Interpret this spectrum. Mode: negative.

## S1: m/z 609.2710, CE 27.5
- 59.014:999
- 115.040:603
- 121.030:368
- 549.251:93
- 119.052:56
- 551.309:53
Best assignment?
Best ion formula, uncertain: C34H41O10-. Confidence 0.52.
Assigned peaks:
- 59.014 C2H3O2-
- 115.040 C5H7O3-
- 121.030 C7H5O2-
- 549.251 C32H37O8- (C2H4O2 lost)

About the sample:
Species named by the depositors: Scutellaria barbata
MS platform: Q Exactive
Title: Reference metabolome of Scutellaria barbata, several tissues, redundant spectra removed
